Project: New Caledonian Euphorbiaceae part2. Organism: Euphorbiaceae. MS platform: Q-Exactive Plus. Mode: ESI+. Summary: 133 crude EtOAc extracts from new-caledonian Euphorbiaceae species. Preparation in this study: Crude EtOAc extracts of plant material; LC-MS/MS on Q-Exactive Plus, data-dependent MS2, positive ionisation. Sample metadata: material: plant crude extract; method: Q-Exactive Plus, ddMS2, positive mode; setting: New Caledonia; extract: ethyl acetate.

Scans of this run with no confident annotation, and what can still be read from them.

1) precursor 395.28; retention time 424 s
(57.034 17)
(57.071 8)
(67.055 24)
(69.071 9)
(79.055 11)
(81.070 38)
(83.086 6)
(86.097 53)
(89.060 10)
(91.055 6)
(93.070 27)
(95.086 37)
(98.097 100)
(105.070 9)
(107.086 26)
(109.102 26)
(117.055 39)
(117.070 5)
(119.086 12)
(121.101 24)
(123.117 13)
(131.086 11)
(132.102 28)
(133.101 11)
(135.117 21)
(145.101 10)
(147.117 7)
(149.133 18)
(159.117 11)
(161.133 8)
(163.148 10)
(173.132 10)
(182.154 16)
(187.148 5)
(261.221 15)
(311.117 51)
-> By mass alone: 173.132 C13H17+, 163.148 C12H19+, 161.133 C12H17+, 159.117 C12H15+, 149.133 C11H17+, 147.117 C11H15+, 145.101 C11H13+, 135.117 C10H15+, 133.101 C10H13+, 132.102 C6H14NO2+, 131.086 C10H11+, 123.117 C9H15+, 121.101 C9H13+, 119.086 C9H11+, 117.070 C9H9+, 117.055 C5H9O3+, 109.102 C8H13+, 107.086 C8H11+, 105.070 C8H9+, 98.097 C6H12N+, 95.086 C7H11+, 93.070 C7H9+, 91.055 C7H7+, 89.060 C4H9O2+, 86.097 C5H12N+, 83.086 C6H11+, 81.070 C6H9+, 79.055 C6H7+. Commonly read as 86.097 (leucine or isoleucine immonium), though other structures fit.

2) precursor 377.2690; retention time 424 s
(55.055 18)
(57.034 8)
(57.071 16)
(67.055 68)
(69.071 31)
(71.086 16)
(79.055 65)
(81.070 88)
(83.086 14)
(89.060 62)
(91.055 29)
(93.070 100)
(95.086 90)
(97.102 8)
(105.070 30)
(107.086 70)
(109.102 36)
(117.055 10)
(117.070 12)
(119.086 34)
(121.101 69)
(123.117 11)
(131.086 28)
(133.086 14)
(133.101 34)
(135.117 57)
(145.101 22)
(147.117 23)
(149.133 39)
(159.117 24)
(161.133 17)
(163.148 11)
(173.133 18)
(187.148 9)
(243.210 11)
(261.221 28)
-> By mass alone: 173.133 C13H17+, 163.148 C12H19+, 161.133 C12H17+, 159.117 C12H15+, 149.133 C11H17+, 147.117 C11H15+, 145.101 C11H13+, 135.117 C10H15+, 133.101 C10H13+, 133.086 C6H13O3+, 131.086 C10H11+, 123.117 C9H15+, 121.101 C9H13+, 119.086 C9H11+, 117.070 C9H9+, 117.055 C5H9O3+, 109.102 C8H13+, 107.086 C8H11+, 105.070 C8H9+, 97.102 C7H13+, 95.086 C7H11+, 93.070 C7H9+, 91.055 C7H7+, 89.060 C4H9O2+, 83.086 C6H11+, 81.070 C6H9+, 79.055 C6H7+. Commonly read as 91.055 (benzyl or tropylium), 89.060 (polyethylene glycol unit), though other structures fit. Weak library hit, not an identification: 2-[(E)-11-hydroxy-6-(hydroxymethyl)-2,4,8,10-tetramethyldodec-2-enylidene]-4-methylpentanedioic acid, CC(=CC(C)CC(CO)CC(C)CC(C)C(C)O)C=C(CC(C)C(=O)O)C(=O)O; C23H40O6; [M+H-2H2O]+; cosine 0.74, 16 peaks.

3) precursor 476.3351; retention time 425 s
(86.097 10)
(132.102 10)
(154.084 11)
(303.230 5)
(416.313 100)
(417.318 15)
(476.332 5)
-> By mass alone: 132.102 C6H14NO2+, 86.097 C5H12N+.

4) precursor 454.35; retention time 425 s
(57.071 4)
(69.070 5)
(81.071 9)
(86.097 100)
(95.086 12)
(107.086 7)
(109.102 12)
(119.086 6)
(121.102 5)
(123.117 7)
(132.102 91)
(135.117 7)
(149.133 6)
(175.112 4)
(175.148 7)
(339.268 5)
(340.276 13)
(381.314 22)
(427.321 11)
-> By mass alone: 149.133 C11H17+, 135.117 C10H15+, 132.102 C6H14NO2+, 123.117 C9H15+, 121.102 C9H13+, 119.086 C9H11+, 109.102 C8H13+, 107.086 C8H11+, 95.086 C7H11+, 86.097 C5H12N+, 69.070 C5H9+. Commonly read as 86.097 (leucine or isoleucine immonium), though other structures fit.

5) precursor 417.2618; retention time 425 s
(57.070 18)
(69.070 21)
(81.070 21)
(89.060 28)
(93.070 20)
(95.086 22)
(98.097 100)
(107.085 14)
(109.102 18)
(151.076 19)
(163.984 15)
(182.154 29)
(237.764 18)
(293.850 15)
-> By mass alone: 151.076 C9H11O2+, 109.102 C8H13+, 107.085 C8H11+, 98.097 C6H12N+, 95.086 C7H11+, 93.070 C7H9+, 89.060 C4H9O2+, 81.070 C6H9+, 69.070 C5H9+, 57.070 C4H9+. Commonly read as 89.060 (polyethylene glycol unit), though other structures fit.

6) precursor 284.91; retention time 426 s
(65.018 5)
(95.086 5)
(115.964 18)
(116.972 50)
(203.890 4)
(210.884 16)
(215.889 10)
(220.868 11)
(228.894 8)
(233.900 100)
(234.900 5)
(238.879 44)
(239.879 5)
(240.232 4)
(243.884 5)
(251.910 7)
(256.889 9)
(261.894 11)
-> Likely inorganic or metal-containing ion.

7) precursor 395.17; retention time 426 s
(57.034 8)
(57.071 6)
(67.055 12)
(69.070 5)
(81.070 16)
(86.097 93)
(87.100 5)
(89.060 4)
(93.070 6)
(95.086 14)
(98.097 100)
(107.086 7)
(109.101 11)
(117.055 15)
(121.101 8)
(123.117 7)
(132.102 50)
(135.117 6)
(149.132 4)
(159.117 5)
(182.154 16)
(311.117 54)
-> By mass alone: 135.117 C10H15+, 132.102 C6H14NO2+, 123.117 C9H15+, 121.101 C9H13+, 117.055 C5H9O3+, 109.101 C8H13+, 107.086 C8H11+, 98.097 C6H12N+, 95.086 C7H11+, 93.070 C7H9+, 86.097 C5H12N+, 81.070 C6H9+, 69.070 C5H9+, 67.055 C5H7+. Commonly read as 86.097 (leucine or isoleucine immonium), though other structures fit.

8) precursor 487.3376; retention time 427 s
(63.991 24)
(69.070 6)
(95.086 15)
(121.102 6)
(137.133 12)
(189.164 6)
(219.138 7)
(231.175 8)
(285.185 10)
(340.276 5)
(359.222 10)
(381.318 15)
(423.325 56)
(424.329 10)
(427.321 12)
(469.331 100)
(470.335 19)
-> By mass alone: 137.133 C10H17+, 121.102 C9H13+, 95.086 C7H11+, 69.070 C5H9+.

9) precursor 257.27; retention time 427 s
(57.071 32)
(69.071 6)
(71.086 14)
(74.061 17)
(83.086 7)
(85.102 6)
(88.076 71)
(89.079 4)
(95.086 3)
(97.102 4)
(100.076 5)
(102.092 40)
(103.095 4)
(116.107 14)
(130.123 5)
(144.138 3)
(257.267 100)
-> Unassigned.

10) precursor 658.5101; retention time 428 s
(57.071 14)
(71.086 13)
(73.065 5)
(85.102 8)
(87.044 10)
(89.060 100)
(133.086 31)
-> By mass alone: 133.086 C6H13O3+, 89.060 C4H9O2+, 87.044 C4H7O2+, 85.102 C6H13+, 71.086 C5H11+. Commonly read as 133.086 (polyethylene glycol unit), 89.060 (polyethylene glycol unit), though other structures fit.

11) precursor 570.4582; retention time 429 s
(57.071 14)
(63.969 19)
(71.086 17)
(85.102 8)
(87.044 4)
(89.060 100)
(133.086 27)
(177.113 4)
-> By mass alone: 133.086 C6H13O3+, 89.060 C4H9O2+, 85.102 C6H13+, 71.086 C5H11+. Commonly read as 133.086 (polyethylene glycol unit), 89.060 (polyethylene glycol unit), though other structures fit.

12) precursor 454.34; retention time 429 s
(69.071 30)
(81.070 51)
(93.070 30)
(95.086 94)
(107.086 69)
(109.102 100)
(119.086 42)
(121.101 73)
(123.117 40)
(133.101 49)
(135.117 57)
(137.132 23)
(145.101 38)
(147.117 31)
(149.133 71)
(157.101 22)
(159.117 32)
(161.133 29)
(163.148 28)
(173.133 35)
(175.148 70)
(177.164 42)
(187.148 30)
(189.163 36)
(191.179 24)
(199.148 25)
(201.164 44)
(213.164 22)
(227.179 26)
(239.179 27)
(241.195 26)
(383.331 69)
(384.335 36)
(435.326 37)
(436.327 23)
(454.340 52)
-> Composition C30H45O3+; not identified further. The selected precursor is its M+1 isotope peak.

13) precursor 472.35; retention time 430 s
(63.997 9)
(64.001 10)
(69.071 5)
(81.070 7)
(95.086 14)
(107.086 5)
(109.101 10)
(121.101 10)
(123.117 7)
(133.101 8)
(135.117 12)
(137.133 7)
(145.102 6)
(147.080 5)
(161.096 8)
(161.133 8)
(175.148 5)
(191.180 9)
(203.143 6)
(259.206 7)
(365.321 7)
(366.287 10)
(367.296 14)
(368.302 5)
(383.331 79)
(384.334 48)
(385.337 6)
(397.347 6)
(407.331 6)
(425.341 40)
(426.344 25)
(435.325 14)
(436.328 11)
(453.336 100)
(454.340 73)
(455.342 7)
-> By mass alone: 161.133 C12H17+, 147.080 C10H11O+, 145.102 C11H13+, 137.133 C10H17+, 135.117 C10H15+, 133.101 C10H13+, 123.117 C9H15+, 121.101 C9H13+, 109.101 C8H13+, 107.086 C8H11+, 95.086 C7H11+, 81.070 C6H9+, 69.071 C5H9+.

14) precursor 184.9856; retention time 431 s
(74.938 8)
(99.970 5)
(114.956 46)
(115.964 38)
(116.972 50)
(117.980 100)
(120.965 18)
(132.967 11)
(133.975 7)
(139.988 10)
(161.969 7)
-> Likely inorganic or metal-containing ion.

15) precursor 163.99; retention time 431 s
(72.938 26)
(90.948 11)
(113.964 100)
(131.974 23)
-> Likely inorganic or metal-containing ion.

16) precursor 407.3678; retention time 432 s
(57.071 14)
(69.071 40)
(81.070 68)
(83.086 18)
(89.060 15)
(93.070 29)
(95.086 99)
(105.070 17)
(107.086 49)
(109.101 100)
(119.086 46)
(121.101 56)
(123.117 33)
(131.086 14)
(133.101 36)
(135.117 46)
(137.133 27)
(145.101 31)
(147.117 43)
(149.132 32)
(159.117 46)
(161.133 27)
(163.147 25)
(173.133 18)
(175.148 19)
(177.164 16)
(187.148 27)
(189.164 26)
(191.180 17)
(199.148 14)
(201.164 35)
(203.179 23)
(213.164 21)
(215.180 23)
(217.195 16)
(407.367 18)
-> By mass alone: 173.133 C13H17+, 161.133 C12H17+, 147.117 C11H15+, 137.133 C10H17+, 135.117 C10H15+, 133.101 C10H13+, 131.086 C10H11+, 123.117 C9H15+, 121.101 C9H13+, 119.086 C9H11+, 109.101 C8H13+, 107.086 C8H11+, 105.070 C8H9+, 95.086 C7H11+, 93.070 C7H9+, 89.060 C4H9O2+, 83.086 C6H11+, 81.070 C6H9+.
